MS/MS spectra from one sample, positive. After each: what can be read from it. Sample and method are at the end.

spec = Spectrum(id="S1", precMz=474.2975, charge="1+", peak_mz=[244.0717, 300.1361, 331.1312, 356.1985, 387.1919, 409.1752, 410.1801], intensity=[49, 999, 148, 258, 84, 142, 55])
Formula candidates: C24H45NO6P+ (score 0.37, explains 62%). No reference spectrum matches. RT 4.7 min.

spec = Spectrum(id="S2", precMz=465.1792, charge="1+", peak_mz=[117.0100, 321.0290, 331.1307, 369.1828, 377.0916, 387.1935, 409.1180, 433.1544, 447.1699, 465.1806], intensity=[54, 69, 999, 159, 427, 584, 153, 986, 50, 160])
Mass differences fit CH4O to 433.1544, C4H8 to 409.1180. Formula candidates: C20H35O8P2+ (score 0.81, explains 100%). Top candidate: [M+H]+ of C20H34O8P2. Under C20H35O8P2+: fragment formulas: 447.1699 C20H33O7P2+, 433.1544 C19H31O7P2+, 409.1180 C16H27O8P2+, 377.0916 C15H23O7P2+, 369.1828 C19H30O5P+, 321.0290 C11H15O7P2+. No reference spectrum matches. RT 4.1 min.

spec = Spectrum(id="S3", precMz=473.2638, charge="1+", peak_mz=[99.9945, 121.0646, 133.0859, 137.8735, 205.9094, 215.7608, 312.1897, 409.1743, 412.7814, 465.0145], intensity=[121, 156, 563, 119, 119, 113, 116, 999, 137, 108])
Fragments with one fitting formula: 133.0859 C6H13O3+, 121.0646 C8H9O+. Commonly read as 133.0859 (polyethylene glycol unit), though other structures fit. No confident formula. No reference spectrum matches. RT 4.1 min.

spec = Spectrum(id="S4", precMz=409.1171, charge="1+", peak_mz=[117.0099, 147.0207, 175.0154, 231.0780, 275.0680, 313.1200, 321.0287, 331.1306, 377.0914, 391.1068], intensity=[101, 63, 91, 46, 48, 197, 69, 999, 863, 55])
Likely metal adduct ion. (p = 0.80). RT 4.3 min.

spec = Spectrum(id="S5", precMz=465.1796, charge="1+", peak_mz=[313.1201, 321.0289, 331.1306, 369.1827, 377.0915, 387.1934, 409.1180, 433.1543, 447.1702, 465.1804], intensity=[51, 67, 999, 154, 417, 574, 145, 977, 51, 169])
Mass differences fit CH4O to 433.1543, C4H8 to 409.1180. Formula candidates: C20H35O8P2+ (score 0.79, explains 100%). Top candidate: [M+H]+ of C20H34O8P2. Under C20H35O8P2+: main product ions: 447.1702 C20H33O7P2+, 433.1543 C19H31O7P2+, 409.1180 C16H27O8P2+, 377.0915 C15H23O7P2+, 369.1827 C19H30O5P+, 321.0289 C11H15O7P2+, 313.1201 C15H22O5P+. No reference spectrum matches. RT 3.9 min.

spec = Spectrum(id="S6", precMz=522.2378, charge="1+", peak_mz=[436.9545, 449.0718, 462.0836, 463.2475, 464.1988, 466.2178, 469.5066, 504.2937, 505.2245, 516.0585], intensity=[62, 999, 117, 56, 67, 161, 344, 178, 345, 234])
Tentative composition C32H32N3O4+. A better scan would help confirm this. Much of the strong signal is not assigned to this ion. RT 5.0 min.

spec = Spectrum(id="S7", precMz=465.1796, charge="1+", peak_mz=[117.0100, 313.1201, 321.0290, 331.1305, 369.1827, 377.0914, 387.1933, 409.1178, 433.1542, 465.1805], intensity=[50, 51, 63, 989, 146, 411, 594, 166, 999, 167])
Mass differences fit CH4O to 433.1542, C4H8 to 409.1178. Formula candidates: C20H35O8P2+ (score 0.78, explains 100%). Top candidate: [M+H]+ of C20H34O8P2. Under C20H35O8P2+: fragments: 433.1542 C19H31O7P2+, 409.1178 C16H27O8P2+, 377.0914 C15H23O7P2+, 369.1827 C19H30O5P+, 321.0290 C11H15O7P2+, 313.1201 C15H22O5P+. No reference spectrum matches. RT 4.6 min.

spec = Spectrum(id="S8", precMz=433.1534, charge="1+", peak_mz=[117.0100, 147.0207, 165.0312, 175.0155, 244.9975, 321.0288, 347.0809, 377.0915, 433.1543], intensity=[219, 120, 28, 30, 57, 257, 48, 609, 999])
Tentative composition C19H31O7P2+. (p = 0.54). RT 4.3 min.
Peaks: 433.1543 C19H31O7P2+ precursor | 377.0915 C15H23O7P2+ (loss of C4H8) | 347.0809 C14H21O6P2+ (loss of C5H10O) | 321.0288 C11H15O7P2+ (loss of C8H16) | 244.9975 C5H11O7P2+ (loss of C14H20) | 175.0155 C6H8O4P+ | 165.0312 C5H10O4P+ | 147.0207 C5H8O3P+
Structure candidates for C19H30O7P2 [M+H]+, most likely first: 0.16 CC(C)(C)c1ccc(OP2(=O)OCC3(COP(=O)(O)C3)CO2)c(C(C)(C)C)c1 (in silico) | 0.84 something else

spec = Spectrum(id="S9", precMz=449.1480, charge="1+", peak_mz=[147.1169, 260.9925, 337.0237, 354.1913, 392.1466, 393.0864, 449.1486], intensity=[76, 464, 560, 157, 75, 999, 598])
Mass differences fit C4H8 to 393.0864. Fragments with one fitting formula: 147.1169 C11H15+. No confident formula. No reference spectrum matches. RT 4.7 min.

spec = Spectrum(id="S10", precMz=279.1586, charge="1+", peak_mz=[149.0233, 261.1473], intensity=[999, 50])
[M+H]+ of C16H22O4; a weak lead is Dibutyl phthalate, CCCCOC(=O)c1ccccc1C(=O)OCCCC or something close to it. Class: Benzene and substituted derivatives. (p = 0.52). RT 4.4 min.
Peaks: 149.0233 C8H5O3+ (loss of C8H18O)
Structure candidates for C16H22O4 [M+H]+, most likely first: 0.52 Dibutyl phthalate, CCCCOC(=O)c1ccccc1C(=O)OCCCC | 0.07 Diisobutyl phthalate, CC(C)COC(=O)c1ccccc1C(=O)OCC(C)C | 0.05 MEHP, CCCCC(CC)COC(=O)c1ccccc1C(=O)O | 0.36 something else

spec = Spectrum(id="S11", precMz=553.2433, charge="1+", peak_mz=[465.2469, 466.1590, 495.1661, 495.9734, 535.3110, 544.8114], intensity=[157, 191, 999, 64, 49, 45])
Tentative composition C32H33N4O5+. (p = 0.55). RT 4.4 min.
Peaks: 495.1661 C28H23N4O5+ (loss of C4H10)

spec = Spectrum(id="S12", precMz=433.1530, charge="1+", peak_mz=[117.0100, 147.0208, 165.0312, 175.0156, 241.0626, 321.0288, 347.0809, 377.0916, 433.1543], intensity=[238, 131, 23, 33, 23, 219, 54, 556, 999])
Tentative composition C19H31O7P2+. (p = 0.54). RT 4.5 min.
Peaks: 433.1543 C19H31O7P2+ precursor | 377.0916 C15H23O7P2+ (loss of C4H8) | 347.0809 C14H21O6P2+ (loss of C5H10O) | 321.0288 C11H15O7P2+ (loss of C8H16) | 241.0626 C11H14O4P+ (loss of C8H17O3P) | 175.0156 C6H8O4P+ | 165.0312 C5H10O4P+ | 147.0208 C5H8O3P+
Structure candidates for C19H30O7P2 [M+H]+, most likely first: 0.16 CC(C)(C)c1ccc(OP2(=O)OCC3(COP(=O)(O)C3)CO2)c(C(C)(C)C)c1 (in silico) | 0.84 something else

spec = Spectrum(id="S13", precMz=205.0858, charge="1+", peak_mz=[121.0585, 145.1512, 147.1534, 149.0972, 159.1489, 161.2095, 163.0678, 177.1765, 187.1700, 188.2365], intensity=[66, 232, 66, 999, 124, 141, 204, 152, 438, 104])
Tentative composition C12H13O3+. A better scan would help confirm this. Much of the strong signal is not assigned to this ion. RT 4.0 min.

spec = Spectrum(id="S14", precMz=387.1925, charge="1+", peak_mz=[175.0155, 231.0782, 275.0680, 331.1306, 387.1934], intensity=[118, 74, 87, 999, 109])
Mass differences fit C4H8 to 331.1306. Formula candidates: C19H32O6P+ (score 0.60, explains 100%); C24H28NaO3+ (score 0.10, explains 100%). Under C19H32O6P+: fragment formulas: 331.1306 C15H24O6P+, 275.0680 C11H16O6P+, 231.0782 C10H16O4P+, 175.0155 C6H8O4P+. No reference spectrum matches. RT 4.2 min.

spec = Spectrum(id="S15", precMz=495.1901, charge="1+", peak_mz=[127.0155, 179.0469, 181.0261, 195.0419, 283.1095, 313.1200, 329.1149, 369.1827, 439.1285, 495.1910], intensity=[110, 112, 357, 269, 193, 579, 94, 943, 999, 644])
Mass differences fit C4H8 to 439.1285. Formula candidates: C21H37O9P2+ (score 0.84, explains 100%). Top candidate: [M+H]+ of C21H36O9P2. Under C21H37O9P2+: fragments: 439.1285 C17H29O9P2+, 369.1827 C19H30O5P+, 329.1149 C15H22O6P+, 313.1200 C15H22O5P+, 283.1095 C14H20O4P+, 195.0419 C6H12O5P+, 181.0261 C5H10O5P+, 179.0469 C6H12O4P+, 127.0155 C2H8O4P+. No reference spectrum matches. RT 4.4 min.

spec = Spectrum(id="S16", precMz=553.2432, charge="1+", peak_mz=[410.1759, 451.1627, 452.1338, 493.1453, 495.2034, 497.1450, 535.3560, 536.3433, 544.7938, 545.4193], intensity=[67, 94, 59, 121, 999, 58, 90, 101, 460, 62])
Tentative composition C32H33N4O5+. (p = 0.58). RT 4.7 min.
Peaks: 495.2034 C29H27N4O4+ (loss of C3H6O) | 410.1759 C27H24NO3+ (loss of C5H9N3O2)
Structure candidates for C32H32N4O5 [M+H]+, most likely first: 0.32 CCCc1nc(C)n(-c2ccc(OC(C)CO)cc2)c(=O)c1Cc1ccc(-c2ccccc2-c2noc(=O)[nH]2)cc1 | 0.68 something else

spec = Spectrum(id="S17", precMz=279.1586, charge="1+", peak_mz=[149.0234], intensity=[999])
[M+H]+ of C16H22O4; a weak lead is Dibutyl phthalate, CCCCOC(=O)c1ccccc1C(=O)OCCCC or something close to it. Class: Benzene and substituted derivatives. (p = 0.52). RT 4.6 min.
Peaks: 149.0234 C8H5O3+ (loss of C8H18O)
Structure candidates for C16H22O4 [M+H]+, most likely first: 0.52 Dibutyl phthalate, CCCCOC(=O)c1ccccc1C(=O)OCCCC | 0.07 Diisobutyl phthalate, CC(C)COC(=O)c1ccccc1C(=O)OCC(C)C | 0.05 MEHP, CCCCC(CC)COC(=O)c1ccccc1C(=O)O | 0.36 something else

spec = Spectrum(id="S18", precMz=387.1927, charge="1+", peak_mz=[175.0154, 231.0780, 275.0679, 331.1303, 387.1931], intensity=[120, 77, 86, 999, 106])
Mass differences fit C4H8 to 331.1303. Formula candidates: C19H32O6P+ (score 0.51, explains 100%). Under C19H32O6P+: fragment formulas: 331.1303 C15H24O6P+, 275.0679 C11H16O6P+, 231.0780 C10H16O4P+, 175.0154 C6H8O4P+. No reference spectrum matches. RT 4.0 min.

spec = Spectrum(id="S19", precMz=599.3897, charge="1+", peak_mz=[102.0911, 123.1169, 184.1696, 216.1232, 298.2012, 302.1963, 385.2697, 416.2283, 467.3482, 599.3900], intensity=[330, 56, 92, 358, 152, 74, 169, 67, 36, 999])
Fragments with one fitting formula: 123.1169 C9H15+, 102.0911 C5H12NO+. Formula candidates: C31H55N2O9+ (score 0.48, explains 100%). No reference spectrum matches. RT 4.3 min.

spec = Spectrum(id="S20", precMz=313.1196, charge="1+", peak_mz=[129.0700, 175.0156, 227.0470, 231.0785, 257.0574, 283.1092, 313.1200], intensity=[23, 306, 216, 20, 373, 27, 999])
Mass differences fit C4H8 to 257.0574. Formula candidates: C15H22O5P+ (score 0.53, explains 96%); C16H22ClO4+ (score 0.15, explains 96%). Top candidate: [M+H]+ of C15H21O5P. Under C15H22O5P+: fragments: 283.1092 C14H20O4P+, 257.0574 C11H14O5P+, 231.0785 C10H16O4P+, 227.0470 C10H12O4P+, 175.0156 C6H8O4P+, 129.0700 C10H9+. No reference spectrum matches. RT 4.8 min.

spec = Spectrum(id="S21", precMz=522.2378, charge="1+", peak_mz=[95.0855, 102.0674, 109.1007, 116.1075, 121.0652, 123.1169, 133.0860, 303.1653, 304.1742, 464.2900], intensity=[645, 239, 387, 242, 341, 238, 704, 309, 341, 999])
Tentative composition C32H32N3O4+. A better scan would help confirm this. (p = 0.72). RT 5.0 min.
Peaks: 123.1169 C9H15+ | 121.0652 C8H9O+ | 116.1075 C6H14NO+ | 109.1007 C8H13+ | 95.0855 C7H11+

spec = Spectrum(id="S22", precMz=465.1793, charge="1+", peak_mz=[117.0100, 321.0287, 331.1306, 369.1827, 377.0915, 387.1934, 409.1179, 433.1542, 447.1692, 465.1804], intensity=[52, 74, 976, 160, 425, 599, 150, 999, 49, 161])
Mass differences fit CH4O to 433.1542, C4H8 to 409.1179. Formula candidates: C20H35O8P2+ (score 0.82, explains 100%). Top candidate: [M+H]+ of C20H34O8P2. Under C20H35O8P2+: fragment formulas: 447.1692 C20H33O7P2+, 433.1542 C19H31O7P2+, 409.1179 C16H27O8P2+, 377.0915 C15H23O7P2+, 369.1827 C19H30O5P+, 321.0287 C11H15O7P2+. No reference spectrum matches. RT 4.2 min.

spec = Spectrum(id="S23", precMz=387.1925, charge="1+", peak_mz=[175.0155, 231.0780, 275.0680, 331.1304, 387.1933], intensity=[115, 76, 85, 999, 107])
Mass differences fit C4H8 to 331.1304. Formula candidates: C19H32O6P+ (score 0.60, explains 100%); C24H28NaO3+ (score 0.08, explains 100%). Under C19H32O6P+: fragment formulas: 331.1304 C15H24O6P+, 275.0680 C11H16O6P+, 231.0780 C10H16O4P+, 175.0155 C6H8O4P+. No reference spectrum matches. RT 4.3 min.

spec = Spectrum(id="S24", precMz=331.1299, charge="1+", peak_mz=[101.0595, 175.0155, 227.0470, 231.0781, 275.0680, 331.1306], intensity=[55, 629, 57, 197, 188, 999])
Tentative composition C15H24O6P+. (p = 0.50). RT 4.3 min.
Peaks: 331.1306 C15H24O6P+ precursor | 275.0680 C11H16O6P+ (loss of C4H8) | 231.0781 C10H16O4P+ (loss of C5H8O2) | 227.0470 C10H12O4P+ (loss of C5H12O2) | 175.0155 C6H8O4P+ (loss of C9H16O2) | 101.0595 C5H9O2+
Structure candidates for C15H23O6P [M+H]+, most likely first: 0.15 CCCCOP(=O)(OCC1(CO)COC1)Oc1ccccc1 (in silico) | 0.85 something else

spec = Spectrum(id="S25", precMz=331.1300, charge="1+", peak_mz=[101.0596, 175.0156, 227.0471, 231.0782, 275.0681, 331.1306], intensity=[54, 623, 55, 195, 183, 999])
Tentative composition C15H24O6P+. (p = 0.50). RT 4.6 min.
Peaks: 331.1306 C15H24O6P+ precursor | 275.0681 C11H16O6P+ (loss of C4H8) | 231.0782 C10H16O4P+ (loss of C5H8O2) | 227.0471 C10H12O4P+ (loss of C5H12O2) | 175.0156 C6H8O4P+ (loss of C9H16O2) | 101.0596 C5H9O2+
Structure candidates for C15H23O6P [M+H]+, most likely first: 0.15 CCCCOP(=O)(OCC1(CO)COC1)Oc1ccccc1 (in silico) | 0.85 something else

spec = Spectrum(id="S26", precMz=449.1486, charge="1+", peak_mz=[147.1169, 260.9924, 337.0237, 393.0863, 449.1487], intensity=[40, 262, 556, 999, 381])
Mass differences fit C4H8 to 393.0863. Formula candidates: C19H31O8P2+ (score 0.30, explains 100%). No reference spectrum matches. RT 5.0 min.

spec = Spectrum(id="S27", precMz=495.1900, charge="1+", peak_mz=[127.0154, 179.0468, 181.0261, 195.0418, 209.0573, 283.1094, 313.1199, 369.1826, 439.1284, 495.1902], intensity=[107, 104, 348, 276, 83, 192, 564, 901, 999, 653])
Mass differences fit C4H8 to 439.1284. Formula candidates: C21H37O9P2+ (score 0.84, explains 100%). Top candidate: [M+H]+ of C21H36O9P2. Under C21H37O9P2+: fragment formulas: 439.1284 C17H29O9P2+, 369.1826 C19H30O5P+, 313.1199 C15H22O5P+, 283.1094 C14H20O4P+, 209.0573 C7H14O5P+, 195.0418 C6H12O5P+, 181.0261 C5H10O5P+, 179.0468 C6H12O4P+, 127.0154 C2H8O4P+. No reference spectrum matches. RT 4.2 min.

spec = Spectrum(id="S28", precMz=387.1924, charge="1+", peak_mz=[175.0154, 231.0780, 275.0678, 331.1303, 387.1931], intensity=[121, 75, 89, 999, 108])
Tentative composition C22H23N6O+. Another ion of the same compound would help confirm this. (p = 0.50). RT 4.5 min.
Peaks: 387.1931 C22H23N6O+ precursor | 331.1303 C18H15N6O+ (loss of C4H8)

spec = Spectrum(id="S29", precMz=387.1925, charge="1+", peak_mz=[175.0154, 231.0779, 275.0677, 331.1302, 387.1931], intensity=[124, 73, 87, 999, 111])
Mass differences fit C4H8 to 331.1302. Formula candidates: C19H32O6P+ (score 0.60, explains 100%); C24H28NaO3+ (score 0.08, explains 100%). Under C19H32O6P+: assigned ions: 331.1302 C15H24O6P+, 275.0677 C11H16O6P+, 231.0779 C10H16O4P+, 175.0154 C6H8O4P+. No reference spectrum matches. RT 4.8 min.

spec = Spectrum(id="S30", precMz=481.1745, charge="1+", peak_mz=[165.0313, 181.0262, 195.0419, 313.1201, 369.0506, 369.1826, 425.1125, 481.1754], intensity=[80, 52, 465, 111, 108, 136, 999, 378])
Mass differences fit C4H8 to 425.1125. Formula candidates: C20H35O9P2+ (score 0.42, explains 100%); C25H31NaO6P+ (score 0.19, explains 100%). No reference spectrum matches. RT 4.9 min.

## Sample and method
MS platform: LTQ Velos ETD
Run type: pooled QC
Method: LC-MS/MS lipidomics, positive mode
Title: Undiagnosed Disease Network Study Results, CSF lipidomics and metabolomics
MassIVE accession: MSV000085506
